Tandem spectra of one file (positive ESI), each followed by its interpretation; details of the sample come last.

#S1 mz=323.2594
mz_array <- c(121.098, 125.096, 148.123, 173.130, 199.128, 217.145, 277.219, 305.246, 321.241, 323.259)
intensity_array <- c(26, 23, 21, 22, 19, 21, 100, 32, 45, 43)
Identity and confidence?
Ion formula C20H35O3+; adduct and structure open. Much of the strong signal is not assigned to this ion. Observed at 8.7 min.

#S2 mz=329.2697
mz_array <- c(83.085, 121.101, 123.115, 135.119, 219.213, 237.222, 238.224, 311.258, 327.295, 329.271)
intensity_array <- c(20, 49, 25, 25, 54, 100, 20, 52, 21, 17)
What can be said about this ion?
Probably MG 16:1, C19H36O4, as [M+H]+. Estimated probability 0.74. Observed at 8.7 min.
Peak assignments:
329.271 C19H37O4+ precursor
311.258 C19H35O3+ (loss of H2O)
237.222 C16H29O+ (loss of C3H8O3)
121.101 C9H13+
83.085 C6H11+

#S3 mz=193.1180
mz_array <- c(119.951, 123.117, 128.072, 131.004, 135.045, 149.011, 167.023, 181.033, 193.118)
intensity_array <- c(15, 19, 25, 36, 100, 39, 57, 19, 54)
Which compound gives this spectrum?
Small ions: 123.117 C9H15+. No formula scored well. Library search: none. Observed at 8.7 min.

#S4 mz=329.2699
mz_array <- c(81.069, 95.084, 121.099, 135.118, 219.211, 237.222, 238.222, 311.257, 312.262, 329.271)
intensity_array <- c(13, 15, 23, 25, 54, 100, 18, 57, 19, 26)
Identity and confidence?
A weak lead: MG 16:1, C19H36O4, [M+H]+. This scan alone may not settle the call. Estimated probability 0.54. Observed at 8.7 min.
Peak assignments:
329.271 C19H37O4+ precursor
311.257 C19H35O3+ (loss of H2O)
237.222 C16H29O+ (loss of C3H8O3)
219.211 C16H27+ (loss of C3H10O4)

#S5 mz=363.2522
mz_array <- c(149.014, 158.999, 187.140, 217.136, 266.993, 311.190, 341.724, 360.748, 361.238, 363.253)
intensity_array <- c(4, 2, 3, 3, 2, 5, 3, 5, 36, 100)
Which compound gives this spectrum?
Tentative composition C20H36NaO4+. This scan alone may not settle the call. Observed at 8.7 min.

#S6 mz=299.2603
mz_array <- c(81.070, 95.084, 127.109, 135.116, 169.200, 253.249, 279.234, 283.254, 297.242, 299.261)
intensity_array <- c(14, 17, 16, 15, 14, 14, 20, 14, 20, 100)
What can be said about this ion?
Small ions: 81.070 C6H9+. No formula scored well. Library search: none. Observed at 8.7 min.

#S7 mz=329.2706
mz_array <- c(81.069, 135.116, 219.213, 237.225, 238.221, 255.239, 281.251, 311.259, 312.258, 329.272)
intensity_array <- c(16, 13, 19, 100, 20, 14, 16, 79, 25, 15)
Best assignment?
Ion formula C19H37O4+; adduct and structure open. Much of the strong signal is not assigned to this ion. Observed at 8.7 min.

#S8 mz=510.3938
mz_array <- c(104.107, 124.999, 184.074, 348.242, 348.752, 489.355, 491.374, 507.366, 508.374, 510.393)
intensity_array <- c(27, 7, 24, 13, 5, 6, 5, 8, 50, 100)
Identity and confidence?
Ion formula C26H57NO6P+; adduct and structure open. Estimated probability 1.00. Observed at 8.7 min.
Peak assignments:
510.393 C26H57NO6P+ precursor
184.074 C5H15NO4P+
124.999 C2H6O4P+
104.107 C5H14NO+

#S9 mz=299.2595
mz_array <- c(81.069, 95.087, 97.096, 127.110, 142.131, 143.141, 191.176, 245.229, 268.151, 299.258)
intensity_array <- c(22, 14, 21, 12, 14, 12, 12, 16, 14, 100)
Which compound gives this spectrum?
Neutral losses: 3 H2O to 245.229. Small ions: 81.069 C6H9+. No formula scored well. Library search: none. Observed at 8.7 min.

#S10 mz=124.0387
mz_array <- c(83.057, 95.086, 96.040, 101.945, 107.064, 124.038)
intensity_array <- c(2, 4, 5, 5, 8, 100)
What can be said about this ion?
Tentative composition C6H6NO2+. This scan alone may not settle the call. Observed at 8.7 min.

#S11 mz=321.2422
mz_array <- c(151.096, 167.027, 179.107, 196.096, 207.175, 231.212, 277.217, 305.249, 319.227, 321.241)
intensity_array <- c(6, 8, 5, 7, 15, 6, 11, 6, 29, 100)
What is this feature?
Tentative composition C18H34NaO3+. Another ion of the same compound would help confirm this. Observed at 8.8 min.

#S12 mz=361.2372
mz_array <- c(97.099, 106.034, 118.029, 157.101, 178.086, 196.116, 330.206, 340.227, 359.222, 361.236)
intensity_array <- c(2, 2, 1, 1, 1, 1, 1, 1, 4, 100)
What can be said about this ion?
Small ions: 157.101 C12H13+. No formula scored well. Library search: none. Observed at 8.8 min.

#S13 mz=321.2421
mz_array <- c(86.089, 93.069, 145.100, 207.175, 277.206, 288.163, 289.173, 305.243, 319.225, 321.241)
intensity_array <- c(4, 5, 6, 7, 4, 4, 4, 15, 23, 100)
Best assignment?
Tentative composition C18H34NaO3+. Another ion of the same compound would help confirm this. Observed at 8.8 min.

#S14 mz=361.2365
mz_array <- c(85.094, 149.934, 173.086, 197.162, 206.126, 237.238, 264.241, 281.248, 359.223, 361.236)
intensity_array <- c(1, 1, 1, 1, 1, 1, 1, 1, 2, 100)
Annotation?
Tentative composition C22H33O4+. This scan alone may not settle the call. Observed at 8.8 min.

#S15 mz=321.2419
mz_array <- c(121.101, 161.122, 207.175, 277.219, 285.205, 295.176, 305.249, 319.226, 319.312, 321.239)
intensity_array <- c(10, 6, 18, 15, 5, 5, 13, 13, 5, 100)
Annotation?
Small ions: 121.101 C9H13+. No formula scored well. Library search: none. Observed at 8.8 min.

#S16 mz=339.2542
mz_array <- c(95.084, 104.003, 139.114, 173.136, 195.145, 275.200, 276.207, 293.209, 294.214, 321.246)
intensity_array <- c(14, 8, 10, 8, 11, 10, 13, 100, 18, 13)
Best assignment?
Likely formula C20H34O4 ([M+H]+, ion C20H35O4+). Observed at 8.8 min.

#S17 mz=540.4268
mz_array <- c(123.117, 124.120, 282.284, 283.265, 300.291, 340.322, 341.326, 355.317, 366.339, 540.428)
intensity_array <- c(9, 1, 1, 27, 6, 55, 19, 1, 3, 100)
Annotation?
Likely formula C31H57NO6 ([M+H]+, ion C31H58NO6+). Estimated probability 0.80. Observed at 8.8 min.
Peak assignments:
540.428 C31H58NO6+ precursor
366.339 C23H44NO2+ (loss of C8H14O4)
340.322 C21H42NO2+
300.291 C18H38NO2+
123.117 C9H15+
Chance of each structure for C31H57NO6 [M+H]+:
CCCCCCCCCCCCCCCC(=O)OCCN1C(C)(C)CC(OC(=O)CCC(=O)O)CC1(C)C (in silico), p=23%
other, p=77%

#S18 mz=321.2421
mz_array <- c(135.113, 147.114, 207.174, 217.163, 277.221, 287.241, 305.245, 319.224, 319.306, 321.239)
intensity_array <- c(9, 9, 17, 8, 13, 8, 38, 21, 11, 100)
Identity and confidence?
No formula scored well. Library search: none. Observed at 8.8 min.

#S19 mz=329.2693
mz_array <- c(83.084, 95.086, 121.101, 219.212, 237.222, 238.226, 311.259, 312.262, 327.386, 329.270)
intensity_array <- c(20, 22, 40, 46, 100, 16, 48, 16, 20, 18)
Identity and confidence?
Probably MG 16:1, C19H36O4, as [M+H]+. Estimated probability 0.77. Observed at 8.8 min.
Peak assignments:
329.270 C19H37O4+ precursor
311.259 C19H35O3+ (loss of H2O)
237.222 C16H29O+ (loss of C3H8O3)
219.212 C16H27+ (loss of C3H10O4)
121.101 C9H13+
95.086 C7H11+

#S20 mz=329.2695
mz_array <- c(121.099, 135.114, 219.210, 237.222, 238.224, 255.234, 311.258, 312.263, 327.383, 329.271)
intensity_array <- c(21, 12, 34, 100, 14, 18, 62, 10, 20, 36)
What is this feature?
Probably MG 16:1, C19H36O4, as [M+H]+. Estimated probability 0.78. Observed at 8.8 min.
Peak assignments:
329.271 C19H37O4+ precursor
311.258 C19H35O3+ (loss of H2O)
255.234 C16H31O2+ (loss of C3H6O2)
237.222 C16H29O+ (loss of C3H8O3)
219.210 C16H27+ (loss of C3H10O4)

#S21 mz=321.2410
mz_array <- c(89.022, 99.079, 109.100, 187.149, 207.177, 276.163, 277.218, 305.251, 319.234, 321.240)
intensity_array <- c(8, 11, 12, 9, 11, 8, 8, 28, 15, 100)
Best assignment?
Tentative composition C20H33O3+. This scan alone may not settle the call. Observed at 8.8 min.

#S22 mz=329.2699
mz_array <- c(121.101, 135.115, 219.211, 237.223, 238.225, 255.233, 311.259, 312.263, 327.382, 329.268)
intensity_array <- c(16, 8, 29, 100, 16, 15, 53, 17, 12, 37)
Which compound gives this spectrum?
Ion formula C19H37O4+; adduct and structure open. This scan alone may not settle the call. Observed at 8.9 min.

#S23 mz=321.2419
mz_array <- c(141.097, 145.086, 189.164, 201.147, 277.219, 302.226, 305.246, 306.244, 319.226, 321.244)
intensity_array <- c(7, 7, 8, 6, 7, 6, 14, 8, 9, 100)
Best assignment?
Ion formula C20H33O3+; adduct and structure open. This scan alone may not settle the call. Observed at 8.9 min.

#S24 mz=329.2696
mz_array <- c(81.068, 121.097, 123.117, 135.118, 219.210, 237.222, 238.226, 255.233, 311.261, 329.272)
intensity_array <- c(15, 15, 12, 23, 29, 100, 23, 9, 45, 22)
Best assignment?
A weak lead: MG 16:1, C19H36O4, [M+H]+. This scan alone may not settle the call. Estimated probability 0.69. Observed at 8.9 min.
Peak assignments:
329.272 C19H37O4+ precursor
255.233 C16H31O2+ (loss of C3H6O2)
237.222 C16H29O+ (loss of C3H8O3)
219.210 C16H27+ (loss of C3H10O4)
123.117 C9H15+

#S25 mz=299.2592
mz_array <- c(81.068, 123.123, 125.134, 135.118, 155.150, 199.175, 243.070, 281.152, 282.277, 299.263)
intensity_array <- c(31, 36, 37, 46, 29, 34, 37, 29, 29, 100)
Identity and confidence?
Small ions: 125.134 C9H17+. No formula scored well. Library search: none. Observed at 8.9 min.

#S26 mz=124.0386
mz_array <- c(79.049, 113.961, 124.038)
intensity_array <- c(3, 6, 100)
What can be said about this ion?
Ion formula C6H6NO2+; adduct and structure open. This scan alone may not settle the call. Observed at 8.9 min.

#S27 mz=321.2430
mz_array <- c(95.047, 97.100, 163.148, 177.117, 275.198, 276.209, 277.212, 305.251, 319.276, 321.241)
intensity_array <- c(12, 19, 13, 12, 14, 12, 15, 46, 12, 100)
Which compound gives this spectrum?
Likely formula C20H32O3 ([M+H]+, ion C20H33O3+). Observed at 8.9 min.

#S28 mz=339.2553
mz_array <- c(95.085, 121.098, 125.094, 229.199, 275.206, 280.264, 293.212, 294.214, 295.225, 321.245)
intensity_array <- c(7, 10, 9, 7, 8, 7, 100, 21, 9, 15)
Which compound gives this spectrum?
Likely formula C20H34O4 ([M+H]+, ion C20H35O4+). Estimated probability 0.82. Observed at 9.0 min.
Peak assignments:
295.225 C18H31O3+ (loss of C2H4O)
293.212 C18H29O3+ (loss of C2H6O)
95.085 C7H11+

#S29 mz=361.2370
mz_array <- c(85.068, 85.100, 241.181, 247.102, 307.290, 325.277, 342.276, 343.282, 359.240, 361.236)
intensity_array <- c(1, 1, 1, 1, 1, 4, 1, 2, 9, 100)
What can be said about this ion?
Tentative composition C22H33O4+. This scan alone may not settle the call. Observed at 9.0 min.

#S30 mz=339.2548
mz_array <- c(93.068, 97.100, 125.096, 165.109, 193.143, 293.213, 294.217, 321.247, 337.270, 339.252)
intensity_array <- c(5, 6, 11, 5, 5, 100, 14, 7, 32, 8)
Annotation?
Likely formula C20H34O4 ([M+H]+, ion C20H35O4+). Estimated probability 0.77. Observed at 9.0 min.
Peak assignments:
339.252 C20H35O4+ precursor
293.213 C18H29O3+ (loss of C2H6O)
193.143 C9H21O4+ (loss of C11H14)
125.096 C8H13O+
97.100 C7H13+

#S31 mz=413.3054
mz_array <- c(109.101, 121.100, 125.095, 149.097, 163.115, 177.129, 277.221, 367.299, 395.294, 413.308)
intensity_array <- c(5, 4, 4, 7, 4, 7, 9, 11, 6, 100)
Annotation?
Tentative composition C27H41O3+. Observed at 9.0 min.

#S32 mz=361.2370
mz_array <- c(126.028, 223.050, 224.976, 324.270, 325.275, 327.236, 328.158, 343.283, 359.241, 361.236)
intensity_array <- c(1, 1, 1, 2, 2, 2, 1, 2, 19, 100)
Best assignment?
Tentative composition C20H34NaO4+. This scan alone may not settle the call. Observed at 9.0 min.

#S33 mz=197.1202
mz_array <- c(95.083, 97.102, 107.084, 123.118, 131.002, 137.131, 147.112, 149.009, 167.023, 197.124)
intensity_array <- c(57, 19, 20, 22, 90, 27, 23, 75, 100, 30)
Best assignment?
Probably not a sample metabolite as such: calcium adduct ion, CaC8H19N3+. Estimated probability 0.53. Observed at 9.0 min.

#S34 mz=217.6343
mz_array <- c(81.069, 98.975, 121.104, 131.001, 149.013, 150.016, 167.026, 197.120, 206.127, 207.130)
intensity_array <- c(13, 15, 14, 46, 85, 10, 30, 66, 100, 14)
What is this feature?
No formula scored well. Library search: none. Observed at 9.0 min.

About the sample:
Source: Mus musculus
Acquired on: maXis
Extract: ethanol-water (9:1)
Antibiotics: none
Time: 11 months
Strain: C57Bl/6
Material: feces
Method: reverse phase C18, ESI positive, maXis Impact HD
Health: obese no IgA
Genotype: Iga knockout
Treatment: high-fat diet
Project: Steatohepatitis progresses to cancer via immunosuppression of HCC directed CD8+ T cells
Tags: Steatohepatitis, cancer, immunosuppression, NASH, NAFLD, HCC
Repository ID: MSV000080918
